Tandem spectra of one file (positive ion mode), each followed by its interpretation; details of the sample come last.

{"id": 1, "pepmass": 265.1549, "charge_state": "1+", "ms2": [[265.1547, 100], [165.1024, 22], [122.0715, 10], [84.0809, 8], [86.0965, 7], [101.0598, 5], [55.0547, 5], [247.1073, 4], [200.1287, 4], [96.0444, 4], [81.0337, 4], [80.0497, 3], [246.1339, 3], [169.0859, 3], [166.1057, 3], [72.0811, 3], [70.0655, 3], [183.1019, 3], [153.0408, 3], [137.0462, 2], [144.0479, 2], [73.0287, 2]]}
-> Best ion formula, uncertain: C14H21N2O3+. A better scan would help confirm this. Eluted at 0.8 min.
Peak assignments: 265.1547 = C14H21N2O3+ precursor; 200.1287 = C10H18NO3+; 183.1019 = C10H15O3+; 169.0859 = C9H13O3+; 165.1024 = C9H13N2O+; 101.0598 = C5H9O2+; 96.0444 = C5H6NO+; 86.0965 = C5H12N+; 84.0809 = C5H10N+; 81.0337 = C5H5O+; 80.0497 = C5H6N+; 73.0287 = C3H5O2+; 72.0811 = C4H10N+; 70.0655 = C4H8N+; 55.0547 = C4H7+

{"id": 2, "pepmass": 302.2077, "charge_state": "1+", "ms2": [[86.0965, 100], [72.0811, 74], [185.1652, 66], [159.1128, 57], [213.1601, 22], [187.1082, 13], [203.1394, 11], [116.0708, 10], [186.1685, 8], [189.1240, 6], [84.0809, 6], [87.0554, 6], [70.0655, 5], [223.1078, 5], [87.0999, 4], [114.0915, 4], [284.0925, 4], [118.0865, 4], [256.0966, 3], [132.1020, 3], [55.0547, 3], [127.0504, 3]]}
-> Tentatively Val-Ala-Ile, CCC(C)C(NC(=O)C(C)NC(=O)C(N)C(C)C)C(=O)O or a related isomer (C14H27N3O4, [M+H]+). Likely class: Polypeptides. Eluted at 0.8 min.
Peak assignments: 213.1601 = C11H21N2O2+; 203.1394 = C9H19N2O3+; 189.1240 = C8H17N2O3+; 187.1082 = C8H15N2O3+; 185.1652 = C10H21N2O+; 159.1128 = C7H15N2O2+; 116.0708 = C5H10NO2+; 114.0915 = C6H12NO+; 87.0554 = C3H7N2O+; 86.0965 = C5H12N+; 84.0809 = C5H10N+; 72.0811 = C4H10N+; 70.0655 = C4H8N+

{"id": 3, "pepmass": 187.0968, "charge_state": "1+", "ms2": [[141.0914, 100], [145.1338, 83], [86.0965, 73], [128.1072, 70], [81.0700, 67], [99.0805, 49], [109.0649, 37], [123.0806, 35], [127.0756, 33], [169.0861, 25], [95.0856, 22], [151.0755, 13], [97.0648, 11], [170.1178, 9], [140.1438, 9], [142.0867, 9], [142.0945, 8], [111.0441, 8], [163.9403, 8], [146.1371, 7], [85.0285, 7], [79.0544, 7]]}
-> Mass differences fit H2O to 169.0861, CH2O2 to 141.0914, C2H4O2 to 127.0756, CH2O2 + H2O to 123.0806. Small ions: 142.0867 C7H12NO2+, 141.0914 C8H13O2+, 127.0756 C7H11O2+, 123.0806 C8H11O+, 111.0441 C6H7O2+, 109.0649 C7H9O+, 99.0805 C6H11O+, 97.0648 C6H9O+, 95.0856 C7H11+, 85.0285 C4H5O2+, 81.0700 C6H9+, 79.0544 C6H7+. No confident formula. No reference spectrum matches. Eluted at 0.8 min.

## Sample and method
Source: Homo sapiens
Acquired on: Q Exactive
Study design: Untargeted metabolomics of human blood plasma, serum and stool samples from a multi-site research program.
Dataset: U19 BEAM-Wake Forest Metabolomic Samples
